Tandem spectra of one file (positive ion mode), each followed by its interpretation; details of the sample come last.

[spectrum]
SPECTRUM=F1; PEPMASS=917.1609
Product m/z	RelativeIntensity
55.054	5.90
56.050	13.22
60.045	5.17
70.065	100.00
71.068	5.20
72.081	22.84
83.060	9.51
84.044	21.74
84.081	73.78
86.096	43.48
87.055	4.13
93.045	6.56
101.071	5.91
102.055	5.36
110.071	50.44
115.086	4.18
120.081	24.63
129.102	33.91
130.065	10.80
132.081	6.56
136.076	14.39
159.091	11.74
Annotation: By mass alone: 159.091 C10H11N2+, 136.076 C8H10NO+, 132.081 C9H10N+, 130.065 C9H8N+, 110.071 C5H8N3+, 102.055 C4H8NO2+, 101.071 C4H9N2O+, 93.045 C5H5N2+, 86.096 C5H12N+, 84.081 C5H10N+, 84.044 C4H6NO+, 83.060 C4H7N2+, 72.081 C4H10N+, 70.065 C4H8N+, 60.045 C2H6NO+, 56.050 C3H6N+, 55.054 C4H7+. Commonly read as 110.071 (histidine immonium), 86.096 (leucine or isoleucine immonium), 84.081 (lysine or pipecolate immonium), though other structures fit. tR 4.9 min.

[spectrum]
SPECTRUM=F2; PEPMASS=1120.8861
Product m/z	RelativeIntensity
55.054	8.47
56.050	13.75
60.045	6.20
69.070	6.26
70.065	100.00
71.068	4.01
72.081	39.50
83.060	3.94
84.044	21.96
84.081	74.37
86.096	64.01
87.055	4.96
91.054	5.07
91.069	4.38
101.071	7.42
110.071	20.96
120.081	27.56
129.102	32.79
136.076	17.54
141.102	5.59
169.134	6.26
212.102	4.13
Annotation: By mass alone: 169.134 C9H17N2O+, 141.102 C7H13N2O+, 136.076 C8H10NO+, 110.071 C5H8N3+, 101.071 C4H9N2O+, 91.054 C7H7+, 86.096 C5H12N+, 84.081 C5H10N+, 84.044 C4H6NO+, 72.081 C4H10N+, 70.065 C4H8N+, 69.070 C5H9+, 60.045 C2H6NO+, 56.050 C3H6N+, 55.054 C4H7+. Commonly read as 136.076 (tyrosine immonium), 110.071 (histidine immonium), 86.096 (leucine or isoleucine immonium), though other structures fit. tR 4.9 min.

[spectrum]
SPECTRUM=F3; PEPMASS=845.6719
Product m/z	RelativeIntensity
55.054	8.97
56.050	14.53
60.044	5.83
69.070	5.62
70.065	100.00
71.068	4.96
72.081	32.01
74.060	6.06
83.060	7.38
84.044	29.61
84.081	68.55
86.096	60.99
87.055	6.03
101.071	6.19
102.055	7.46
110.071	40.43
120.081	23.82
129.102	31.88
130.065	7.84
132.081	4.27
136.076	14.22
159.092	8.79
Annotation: By mass alone: 159.092 C10H11N2+, 136.076 C8H10NO+, 130.065 C9H8N+, 110.071 C5H8N3+, 102.055 C4H8NO2+, 101.071 C4H9N2O+, 87.055 C3H7N2O+, 86.096 C5H12N+, 84.081 C5H10N+, 84.044 C4H6NO+, 83.060 C4H7N2+, 74.060 C3H8NO+, 72.081 C4H10N+, 70.065 C4H8N+, 69.070 C5H9+, 60.044 C2H6NO+, 56.050 C3H6N+, 55.054 C4H7+. Commonly read as 110.071 (histidine immonium), 86.096 (leucine or isoleucine immonium), 84.081 (lysine or pipecolate immonium), though other structures fit. tR 4.9 min.

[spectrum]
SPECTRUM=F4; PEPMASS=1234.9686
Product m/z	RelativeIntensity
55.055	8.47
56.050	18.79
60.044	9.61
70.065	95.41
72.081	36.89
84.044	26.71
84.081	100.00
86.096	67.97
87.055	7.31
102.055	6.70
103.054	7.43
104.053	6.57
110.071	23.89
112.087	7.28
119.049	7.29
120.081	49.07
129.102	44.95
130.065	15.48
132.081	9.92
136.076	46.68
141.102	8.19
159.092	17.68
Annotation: By mass alone: 159.092 C10H11N2+, 141.102 C7H13N2O+, 136.076 C8H10NO+, 132.081 C9H10N+, 130.065 C9H8N+, 112.087 C5H10N3+, 110.071 C5H8N3+, 103.054 C8H7+, 102.055 C4H8NO2+, 87.055 C3H7N2O+, 86.096 C5H12N+, 84.081 C5H10N+, 84.044 C4H6NO+, 72.081 C4H10N+, 70.065 C4H8N+, 60.044 C2H6NO+, 56.050 C3H6N+, 55.055 C4H7+. Commonly read as 159.092 (tryptophan immonium), 136.076 (tyrosine immonium), 130.065 (indole methylene), though other structures fit. tR 4.9 min.

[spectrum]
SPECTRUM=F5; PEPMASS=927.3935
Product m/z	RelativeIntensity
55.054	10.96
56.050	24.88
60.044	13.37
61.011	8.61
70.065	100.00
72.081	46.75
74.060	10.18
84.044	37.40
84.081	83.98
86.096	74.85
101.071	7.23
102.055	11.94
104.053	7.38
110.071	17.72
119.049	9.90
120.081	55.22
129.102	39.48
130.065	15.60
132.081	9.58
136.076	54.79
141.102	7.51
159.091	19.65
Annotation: By mass alone: 159.091 C10H11N2+, 141.102 C7H13N2O+, 136.076 C8H10NO+, 132.081 C9H10N+, 130.065 C9H8N+, 110.071 C5H8N3+, 102.055 C4H8NO2+, 101.071 C4H9N2O+, 86.096 C5H12N+, 84.081 C5H10N+, 84.044 C4H6NO+, 74.060 C3H8NO+, 72.081 C4H10N+, 70.065 C4H8N+, 60.044 C2H6NO+, 56.050 C3H6N+, 55.054 C4H7+. Commonly read as 159.091 (tryptophan immonium), 136.076 (tyrosine immonium), 130.065 (indole methylene), though other structures fit. tR 5.0 min.

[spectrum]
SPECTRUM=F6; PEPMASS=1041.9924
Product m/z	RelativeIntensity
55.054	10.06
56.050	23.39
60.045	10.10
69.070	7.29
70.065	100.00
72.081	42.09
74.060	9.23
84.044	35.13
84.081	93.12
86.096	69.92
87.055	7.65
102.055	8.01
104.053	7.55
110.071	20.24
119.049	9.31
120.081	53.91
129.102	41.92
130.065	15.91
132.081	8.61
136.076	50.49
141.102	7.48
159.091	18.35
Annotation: By mass alone: 159.091 C10H11N2+, 141.102 C7H13N2O+, 136.076 C8H10NO+, 132.081 C9H10N+, 130.065 C9H8N+, 110.071 C5H8N3+, 102.055 C4H8NO2+, 87.055 C3H7N2O+, 86.096 C5H12N+, 84.081 C5H10N+, 84.044 C4H6NO+, 74.060 C3H8NO+, 72.081 C4H10N+, 70.065 C4H8N+, 69.070 C5H9+, 60.045 C2H6NO+, 56.050 C3H6N+, 55.054 C4H7+. Commonly read as 159.091 (tryptophan immonium), 136.076 (tyrosine immonium), 130.065 (indole methylene), though other structures fit. tR 5.0 min.

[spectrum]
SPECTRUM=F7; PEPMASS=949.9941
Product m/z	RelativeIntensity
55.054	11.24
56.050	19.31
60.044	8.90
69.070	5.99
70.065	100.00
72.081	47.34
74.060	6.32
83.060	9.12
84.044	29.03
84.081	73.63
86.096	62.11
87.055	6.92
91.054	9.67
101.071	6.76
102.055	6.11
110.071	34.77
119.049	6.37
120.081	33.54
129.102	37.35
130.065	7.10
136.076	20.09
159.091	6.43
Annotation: By mass alone: 159.091 C10H11N2+, 136.076 C8H10NO+, 130.065 C9H8N+, 110.071 C5H8N3+, 102.055 C4H8NO2+, 101.071 C4H9N2O+, 91.054 C7H7+, 87.055 C3H7N2O+, 86.096 C5H12N+, 84.081 C5H10N+, 84.044 C4H6NO+, 83.060 C4H7N2+, 74.060 C3H8NO+, 72.081 C4H10N+, 70.065 C4H8N+, 69.070 C5H9+, 60.044 C2H6NO+, 56.050 C3H6N+, 55.054 C4H7+. Commonly read as 136.076 (tyrosine immonium), 110.071 (histidine immonium), 86.096 (leucine or isoleucine immonium), though other structures fit. tR 5.0 min.

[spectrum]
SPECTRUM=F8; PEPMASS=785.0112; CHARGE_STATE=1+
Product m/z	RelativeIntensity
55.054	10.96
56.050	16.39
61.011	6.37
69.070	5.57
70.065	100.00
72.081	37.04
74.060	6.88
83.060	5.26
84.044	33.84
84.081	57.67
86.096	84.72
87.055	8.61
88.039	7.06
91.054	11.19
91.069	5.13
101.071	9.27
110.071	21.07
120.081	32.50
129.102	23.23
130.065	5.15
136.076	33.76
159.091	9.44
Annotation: By mass alone: 159.091 C10H11N2+, 136.076 C8H10NO+, 130.065 C9H8N+, 110.071 C5H8N3+, 101.071 C4H9N2O+, 91.054 C7H7+, 88.039 C3H6NO2+, 87.055 C3H7N2O+, 86.096 C5H12N+, 84.081 C5H10N+, 84.044 C4H6NO+, 83.060 C4H7N2+, 74.060 C3H8NO+, 72.081 C4H10N+, 70.065 C4H8N+, 69.070 C5H9+, 56.050 C3H6N+, 55.054 C4H7+. Commonly read as 136.076 (tyrosine immonium), 110.071 (histidine immonium), 86.096 (leucine or isoleucine immonium), though other structures fit. tR 5.0 min.

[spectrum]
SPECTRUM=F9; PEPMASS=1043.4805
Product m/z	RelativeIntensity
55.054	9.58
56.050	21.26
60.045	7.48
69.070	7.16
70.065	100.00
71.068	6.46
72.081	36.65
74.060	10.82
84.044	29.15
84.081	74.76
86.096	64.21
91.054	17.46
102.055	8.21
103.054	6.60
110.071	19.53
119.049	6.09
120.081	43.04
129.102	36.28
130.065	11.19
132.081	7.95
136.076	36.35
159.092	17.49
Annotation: By mass alone: 159.092 C10H11N2+, 136.076 C8H10NO+, 132.081 C9H10N+, 130.065 C9H8N+, 110.071 C5H8N3+, 103.054 C8H7+, 102.055 C4H8NO2+, 91.054 C7H7+, 86.096 C5H12N+, 84.081 C5H10N+, 84.044 C4H6NO+, 74.060 C3H8NO+, 72.081 C4H10N+, 70.065 C4H8N+, 69.070 C5H9+, 60.045 C2H6NO+, 56.050 C3H6N+, 55.054 C4H7+. Commonly read as 159.092 (tryptophan immonium), 136.076 (tyrosine immonium), 110.071 (histidine immonium), though other structures fit. tR 5.0 min.

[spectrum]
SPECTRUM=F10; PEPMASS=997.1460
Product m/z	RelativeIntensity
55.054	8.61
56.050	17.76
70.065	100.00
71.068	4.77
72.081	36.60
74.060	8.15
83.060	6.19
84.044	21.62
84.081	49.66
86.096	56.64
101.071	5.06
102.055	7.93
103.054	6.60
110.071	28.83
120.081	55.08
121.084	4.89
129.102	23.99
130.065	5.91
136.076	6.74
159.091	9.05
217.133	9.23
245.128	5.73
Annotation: By mass alone: 159.091 C10H11N2+, 136.076 C8H10NO+, 130.065 C9H8N+, 110.071 C5H8N3+, 103.054 C8H7+, 102.055 C4H8NO2+, 101.071 C4H9N2O+, 86.096 C5H12N+, 84.081 C5H10N+, 84.044 C4H6NO+, 83.060 C4H7N2+, 74.060 C3H8NO+, 72.081 C4H10N+, 70.065 C4H8N+, 56.050 C3H6N+, 55.054 C4H7+. Commonly read as 110.071 (histidine immonium), 86.096 (leucine or isoleucine immonium), 84.081 (lysine or pipecolate immonium), though other structures fit. tR 5.1 min.

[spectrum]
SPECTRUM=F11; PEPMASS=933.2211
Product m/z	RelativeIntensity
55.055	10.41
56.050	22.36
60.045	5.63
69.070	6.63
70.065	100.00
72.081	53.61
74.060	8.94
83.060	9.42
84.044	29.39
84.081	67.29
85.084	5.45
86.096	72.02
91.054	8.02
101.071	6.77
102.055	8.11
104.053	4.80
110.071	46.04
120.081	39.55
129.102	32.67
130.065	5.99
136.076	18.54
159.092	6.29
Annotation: By mass alone: 159.092 C10H11N2+, 136.076 C8H10NO+, 130.065 C9H8N+, 110.071 C5H8N3+, 102.055 C4H8NO2+, 101.071 C4H9N2O+, 91.054 C7H7+, 86.096 C5H12N+, 84.081 C5H10N+, 84.044 C4H6NO+, 83.060 C4H7N2+, 74.060 C3H8NO+, 72.081 C4H10N+, 70.065 C4H8N+, 69.070 C5H9+, 60.045 C2H6NO+, 56.050 C3H6N+, 55.055 C4H7+. Commonly read as 136.076 (tyrosine immonium), 110.071 (histidine immonium), 86.096 (leucine or isoleucine immonium), though other structures fit. tR 5.1 min.

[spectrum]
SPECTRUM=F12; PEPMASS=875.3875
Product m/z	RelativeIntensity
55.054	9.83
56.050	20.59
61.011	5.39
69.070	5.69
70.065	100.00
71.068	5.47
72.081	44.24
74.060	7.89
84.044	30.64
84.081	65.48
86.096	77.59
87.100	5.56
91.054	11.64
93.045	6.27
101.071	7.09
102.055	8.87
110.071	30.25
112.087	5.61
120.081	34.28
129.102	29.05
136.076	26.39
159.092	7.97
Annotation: By mass alone: 159.092 C10H11N2+, 136.076 C8H10NO+, 110.071 C5H8N3+, 102.055 C4H8NO2+, 101.071 C4H9N2O+, 93.045 C5H5N2+, 91.054 C7H7+, 86.096 C5H12N+, 84.081 C5H10N+, 84.044 C4H6NO+, 74.060 C3H8NO+, 72.081 C4H10N+, 70.065 C4H8N+, 69.070 C5H9+, 56.050 C3H6N+, 55.054 C4H7+. Commonly read as 136.076 (tyrosine immonium), 110.071 (histidine immonium), 86.096 (leucine or isoleucine immonium), though other structures fit. tR 5.1 min.

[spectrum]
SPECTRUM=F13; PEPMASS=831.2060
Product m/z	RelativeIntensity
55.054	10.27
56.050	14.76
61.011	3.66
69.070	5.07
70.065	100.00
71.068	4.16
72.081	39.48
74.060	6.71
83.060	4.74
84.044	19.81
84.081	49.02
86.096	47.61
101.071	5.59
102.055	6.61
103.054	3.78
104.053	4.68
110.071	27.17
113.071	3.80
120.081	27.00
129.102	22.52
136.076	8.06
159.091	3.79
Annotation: By mass alone: 136.076 C8H10NO+, 110.071 C5H8N3+, 102.055 C4H8NO2+, 101.071 C4H9N2O+, 86.096 C5H12N+, 84.081 C5H10N+, 84.044 C4H6NO+, 74.060 C3H8NO+, 72.081 C4H10N+, 70.065 C4H8N+, 69.070 C5H9+, 56.050 C3H6N+, 55.054 C4H7+. Commonly read as 110.071 (histidine immonium), 86.096 (leucine or isoleucine immonium), 84.081 (lysine or pipecolate immonium), though other structures fit. tR 5.1 min.

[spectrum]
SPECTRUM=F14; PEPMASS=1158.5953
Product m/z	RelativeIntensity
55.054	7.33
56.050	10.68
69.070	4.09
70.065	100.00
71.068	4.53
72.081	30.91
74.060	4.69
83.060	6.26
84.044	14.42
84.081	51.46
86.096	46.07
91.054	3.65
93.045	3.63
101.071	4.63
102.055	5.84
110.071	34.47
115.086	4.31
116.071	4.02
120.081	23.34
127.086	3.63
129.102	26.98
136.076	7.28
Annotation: By mass alone: 136.076 C8H10NO+, 110.071 C5H8N3+, 102.055 C4H8NO2+, 86.096 C5H12N+, 84.081 C5H10N+, 84.044 C4H6NO+, 83.060 C4H7N2+, 72.081 C4H10N+, 70.065 C4H8N+, 56.050 C3H6N+, 55.054 C4H7+. Commonly read as 110.071 (histidine immonium), 86.096 (leucine or isoleucine immonium), 84.081 (lysine or pipecolate immonium), though other structures fit. tR 5.2 min.

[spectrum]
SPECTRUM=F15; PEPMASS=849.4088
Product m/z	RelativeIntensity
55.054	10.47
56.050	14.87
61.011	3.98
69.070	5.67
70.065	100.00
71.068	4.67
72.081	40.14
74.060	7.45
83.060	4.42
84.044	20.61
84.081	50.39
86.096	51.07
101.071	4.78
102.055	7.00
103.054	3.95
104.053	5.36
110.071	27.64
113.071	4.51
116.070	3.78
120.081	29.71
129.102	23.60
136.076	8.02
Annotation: By mass alone: 136.076 C8H10NO+, 110.071 C5H8N3+, 102.055 C4H8NO2+, 86.096 C5H12N+, 84.081 C5H10N+, 84.044 C4H6NO+, 74.060 C3H8NO+, 72.081 C4H10N+, 70.065 C4H8N+, 69.070 C5H9+, 56.050 C3H6N+, 55.054 C4H7+. Commonly read as 110.071 (histidine immonium), 86.096 (leucine or isoleucine immonium), 84.081 (lysine or pipecolate immonium), though other structures fit. tR 5.2 min.

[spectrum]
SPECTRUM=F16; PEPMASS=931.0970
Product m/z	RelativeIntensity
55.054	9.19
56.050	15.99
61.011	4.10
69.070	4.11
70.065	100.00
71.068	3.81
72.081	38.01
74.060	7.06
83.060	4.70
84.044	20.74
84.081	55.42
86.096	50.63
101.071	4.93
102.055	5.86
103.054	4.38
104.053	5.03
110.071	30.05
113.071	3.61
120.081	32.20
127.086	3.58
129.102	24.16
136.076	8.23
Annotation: By mass alone: 136.076 C8H10NO+, 110.071 C5H8N3+, 102.055 C4H8NO2+, 86.096 C5H12N+, 84.081 C5H10N+, 84.044 C4H6NO+, 74.060 C3H8NO+, 72.081 C4H10N+, 70.065 C4H8N+, 56.050 C3H6N+, 55.054 C4H7+. Commonly read as 110.071 (histidine immonium), 86.096 (leucine or isoleucine immonium), 84.081 (lysine or pipecolate immonium), though other structures fit. tR 5.2 min.

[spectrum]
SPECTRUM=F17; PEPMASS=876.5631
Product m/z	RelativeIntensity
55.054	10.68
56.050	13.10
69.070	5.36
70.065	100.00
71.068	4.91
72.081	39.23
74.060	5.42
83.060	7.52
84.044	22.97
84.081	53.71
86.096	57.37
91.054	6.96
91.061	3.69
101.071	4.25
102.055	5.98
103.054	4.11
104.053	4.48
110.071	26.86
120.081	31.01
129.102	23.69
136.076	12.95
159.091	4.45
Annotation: By mass alone: 136.076 C8H10NO+, 110.071 C5H8N3+, 102.055 C4H8NO2+, 91.054 C7H7+, 86.096 C5H12N+, 84.081 C5H10N+, 84.044 C4H6NO+, 83.060 C4H7N2+, 74.060 C3H8NO+, 72.081 C4H10N+, 70.065 C4H8N+, 69.070 C5H9+, 56.050 C3H6N+, 55.054 C4H7+. Commonly read as 110.071 (histidine immonium), 86.096 (leucine or isoleucine immonium), 84.081 (lysine or pipecolate immonium), though other structures fit. tR 5.2 min.

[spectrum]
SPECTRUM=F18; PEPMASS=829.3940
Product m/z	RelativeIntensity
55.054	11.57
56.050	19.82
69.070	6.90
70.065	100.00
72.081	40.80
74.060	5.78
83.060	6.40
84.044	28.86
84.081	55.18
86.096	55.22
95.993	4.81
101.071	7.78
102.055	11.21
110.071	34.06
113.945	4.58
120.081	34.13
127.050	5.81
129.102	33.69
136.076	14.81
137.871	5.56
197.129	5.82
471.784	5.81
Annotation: By mass alone: 136.076 C8H10NO+, 127.050 C5H7N2O2+, 110.071 C5H8N3+, 102.055 C4H8NO2+, 101.071 C4H9N2O+, 86.096 C5H12N+, 84.081 C5H10N+, 84.044 C4H6NO+, 83.060 C4H7N2+, 74.060 C3H8NO+, 72.081 C4H10N+, 70.065 C4H8N+, 69.070 C5H9+, 56.050 C3H6N+, 55.054 C4H7+. Commonly read as 110.071 (histidine immonium), 86.096 (leucine or isoleucine immonium), 84.081 (lysine or pipecolate immonium), though other structures fit. tR 5.2 min.

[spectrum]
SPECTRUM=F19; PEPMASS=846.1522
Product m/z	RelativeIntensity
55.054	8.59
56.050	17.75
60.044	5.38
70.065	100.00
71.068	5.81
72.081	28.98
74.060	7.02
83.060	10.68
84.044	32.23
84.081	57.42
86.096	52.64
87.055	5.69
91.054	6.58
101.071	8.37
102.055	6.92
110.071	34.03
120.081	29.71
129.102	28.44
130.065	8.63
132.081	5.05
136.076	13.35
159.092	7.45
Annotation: By mass alone: 159.092 C10H11N2+, 136.076 C8H10NO+, 132.081 C9H10N+, 130.065 C9H8N+, 110.071 C5H8N3+, 102.055 C4H8NO2+, 101.071 C4H9N2O+, 91.054 C7H7+, 87.055 C3H7N2O+, 86.096 C5H12N+, 84.081 C5H10N+, 84.044 C4H6NO+, 83.060 C4H7N2+, 74.060 C3H8NO+, 72.081 C4H10N+, 70.065 C4H8N+, 60.044 C2H6NO+, 56.050 C3H6N+, 55.054 C4H7+. Commonly read as 110.071 (histidine immonium), 86.096 (leucine or isoleucine immonium), 84.081 (lysine or pipecolate immonium), though other structures fit. tR 5.3 min.

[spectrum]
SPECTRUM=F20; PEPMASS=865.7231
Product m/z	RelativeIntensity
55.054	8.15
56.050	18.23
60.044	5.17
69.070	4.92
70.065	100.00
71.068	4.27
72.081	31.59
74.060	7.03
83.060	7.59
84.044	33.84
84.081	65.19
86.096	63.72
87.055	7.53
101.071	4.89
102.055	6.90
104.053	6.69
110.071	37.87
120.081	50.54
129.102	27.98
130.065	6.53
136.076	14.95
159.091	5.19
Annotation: By mass alone: 159.091 C10H11N2+, 136.076 C8H10NO+, 130.065 C9H8N+, 110.071 C5H8N3+, 102.055 C4H8NO2+, 87.055 C3H7N2O+, 86.096 C5H12N+, 84.081 C5H10N+, 84.044 C4H6NO+, 83.060 C4H7N2+, 74.060 C3H8NO+, 72.081 C4H10N+, 70.065 C4H8N+, 60.044 C2H6NO+, 56.050 C3H6N+, 55.054 C4H7+. Commonly read as 110.071 (histidine immonium), 86.096 (leucine or isoleucine immonium), 84.081 (lysine or pipecolate immonium), though other structures fit. tR 5.3 min.

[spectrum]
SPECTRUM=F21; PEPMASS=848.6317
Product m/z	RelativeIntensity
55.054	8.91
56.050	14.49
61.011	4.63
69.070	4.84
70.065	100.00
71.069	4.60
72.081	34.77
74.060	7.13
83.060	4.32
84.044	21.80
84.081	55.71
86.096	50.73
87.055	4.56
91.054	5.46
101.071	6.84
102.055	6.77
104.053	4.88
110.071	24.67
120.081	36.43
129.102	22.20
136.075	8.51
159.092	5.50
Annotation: By mass alone: 159.092 C10H11N2+, 136.075 C8H10NO+, 110.071 C5H8N3+, 102.055 C4H8NO2+, 101.071 C4H9N2O+, 91.054 C7H7+, 86.096 C5H12N+, 84.081 C5H10N+, 84.044 C4H6NO+, 74.060 C3H8NO+, 72.081 C4H10N+, 70.065 C4H8N+, 56.050 C3H6N+, 55.054 C4H7+. Commonly read as 110.071 (histidine immonium), 86.096 (leucine or isoleucine immonium), 84.081 (lysine or pipecolate immonium), though other structures fit. tR 5.3 min.

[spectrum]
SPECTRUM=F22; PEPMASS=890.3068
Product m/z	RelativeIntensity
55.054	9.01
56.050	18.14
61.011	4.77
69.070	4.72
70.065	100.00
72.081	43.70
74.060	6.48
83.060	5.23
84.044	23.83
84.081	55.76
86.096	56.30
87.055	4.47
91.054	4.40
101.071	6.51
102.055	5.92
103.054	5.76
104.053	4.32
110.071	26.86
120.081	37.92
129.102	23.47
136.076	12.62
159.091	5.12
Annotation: By mass alone: 159.091 C10H11N2+, 136.076 C8H10NO+, 110.071 C5H8N3+, 103.054 C8H7+, 102.055 C4H8NO2+, 101.071 C4H9N2O+, 86.096 C5H12N+, 84.081 C5H10N+, 84.044 C4H6NO+, 83.060 C4H7N2+, 74.060 C3H8NO+, 72.081 C4H10N+, 70.065 C4H8N+, 56.050 C3H6N+, 55.054 C4H7+. Commonly read as 110.071 (histidine immonium), 86.096 (leucine or isoleucine immonium), 84.081 (lysine or pipecolate immonium), though other structures fit. tR 5.3 min.

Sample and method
Organism: Mus musculus
Mass spectrometer: Q Exactive
Extract: 70% methanol
Material: liver
Genotype: wild type
Project: BAAT knockout mouse metabolome
